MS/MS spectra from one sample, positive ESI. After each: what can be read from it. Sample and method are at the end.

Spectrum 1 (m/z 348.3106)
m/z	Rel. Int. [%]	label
348.310	100	C19H42NO4+ precursor
313.835	4
300.286	6
275.888	5
256.263	21	C16H34NO+
255.881	5
208.882	5
179.143	14	C12H19O+
113.061	4	C6H9O2+
99.924	4
91.055	5	C7H7+
88.076	34	C4H10NO+
86.061	5	C4H8NO+
74.061	4	C3H8NO+
58.066	8	C3H8N+
54.993	3
Assignment: Ion formula probably C19H42NO4+. A better scan would help confirm this. Observed at 5.6 min.

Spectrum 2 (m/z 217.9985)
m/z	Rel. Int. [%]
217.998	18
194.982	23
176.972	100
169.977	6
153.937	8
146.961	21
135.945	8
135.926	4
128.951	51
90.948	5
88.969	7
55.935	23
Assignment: Likely inorganic or metal-containing ion. Observed at 5.6 min.

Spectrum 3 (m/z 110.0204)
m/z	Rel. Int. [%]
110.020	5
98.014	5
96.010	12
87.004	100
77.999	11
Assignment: Probably not a sample metabolite as such: magnesium adduct ion, MgC2H4N3O+. A better scan would help confirm this. Observed at 5.6 min.

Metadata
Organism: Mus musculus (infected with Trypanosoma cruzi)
MS platform: Q Exactive
Run details: treatment: untreated; extract: methanol (100%); latitude and longitude as deposited: 35.19 N, 97.44 W; health: acute Chagas disease; method: polar C18, positive mode, Q Exactive; material: blood plasma
Project: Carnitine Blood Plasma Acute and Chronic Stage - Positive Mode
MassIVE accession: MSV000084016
